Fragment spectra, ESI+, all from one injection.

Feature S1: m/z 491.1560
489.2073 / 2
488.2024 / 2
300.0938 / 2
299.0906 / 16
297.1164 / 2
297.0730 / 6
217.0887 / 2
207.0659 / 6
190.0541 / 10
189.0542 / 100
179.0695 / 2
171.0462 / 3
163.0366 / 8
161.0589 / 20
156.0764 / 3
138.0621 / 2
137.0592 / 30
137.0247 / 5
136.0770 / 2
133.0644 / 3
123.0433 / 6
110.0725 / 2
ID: Ion formula probably C24H27O11+. Estimated probability 0.58. Retention 241 s.

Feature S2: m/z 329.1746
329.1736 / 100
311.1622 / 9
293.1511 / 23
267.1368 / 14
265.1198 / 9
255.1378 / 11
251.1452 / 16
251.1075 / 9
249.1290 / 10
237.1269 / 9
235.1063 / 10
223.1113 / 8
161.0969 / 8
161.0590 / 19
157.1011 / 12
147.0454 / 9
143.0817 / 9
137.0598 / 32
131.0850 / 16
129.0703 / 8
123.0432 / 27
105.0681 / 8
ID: Mass differences fit H2O to 311.1622. Likely formula C20H24O4 ([M+H]+, ion C20H25O4+). Estimated probability 0.81. Retention 287 s.

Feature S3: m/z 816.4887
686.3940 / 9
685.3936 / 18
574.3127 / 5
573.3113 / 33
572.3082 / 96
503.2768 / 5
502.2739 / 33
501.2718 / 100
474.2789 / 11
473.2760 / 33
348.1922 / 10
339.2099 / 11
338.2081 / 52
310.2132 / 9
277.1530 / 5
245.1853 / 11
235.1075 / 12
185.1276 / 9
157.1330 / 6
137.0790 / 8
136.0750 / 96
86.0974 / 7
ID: Likely formula C41H65N7O10 ([M+H]+, ion C41H66N7O10+). Estimated probability 0.75. Retention 327 s.

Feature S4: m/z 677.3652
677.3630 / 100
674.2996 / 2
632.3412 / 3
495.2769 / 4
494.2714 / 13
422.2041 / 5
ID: Mass differences fit CH3NO to 632.3412. Ion formula probably C34H50N6NaO7+. Estimated probability 0.67. Retention 329 s.

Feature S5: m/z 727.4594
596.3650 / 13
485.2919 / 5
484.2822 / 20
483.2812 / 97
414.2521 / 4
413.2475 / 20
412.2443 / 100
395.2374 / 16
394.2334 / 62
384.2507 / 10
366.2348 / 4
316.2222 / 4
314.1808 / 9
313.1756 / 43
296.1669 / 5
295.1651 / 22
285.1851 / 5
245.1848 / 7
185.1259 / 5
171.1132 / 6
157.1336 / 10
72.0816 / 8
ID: Small ions: 157.1336 C8H17N2O+, 72.0816 C4H10N+. Retention 363 s.

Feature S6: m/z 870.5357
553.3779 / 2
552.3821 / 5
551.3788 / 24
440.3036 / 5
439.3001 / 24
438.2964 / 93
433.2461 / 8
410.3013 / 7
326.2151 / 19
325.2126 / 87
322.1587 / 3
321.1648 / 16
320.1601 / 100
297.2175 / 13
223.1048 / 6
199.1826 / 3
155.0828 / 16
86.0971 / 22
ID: Ion formula probably C45H72N7O10+. Estimated probability 0.64. Retention 404 s.

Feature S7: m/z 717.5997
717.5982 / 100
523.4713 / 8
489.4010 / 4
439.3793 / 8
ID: Ion formula probably C43H82NaO6+. Retention 764 s.

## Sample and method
Source given for the study: food fermentation metagenome
Mass spectrometer: maXis
Preparation in this study: Standard ethanol extraction; C18 reversed-phase UHPLC; Bruker maXis Impact QTOF, positive mode data-dependent MS/MS.
Method: C18 UHPLC, positive mode, maXis Impact
Extract: ethanol
Material: Iced Coffee; Club Med; regular
Beverage type: coffee
Study: GFOP - Food - Beverage - plate28 beverage
Repository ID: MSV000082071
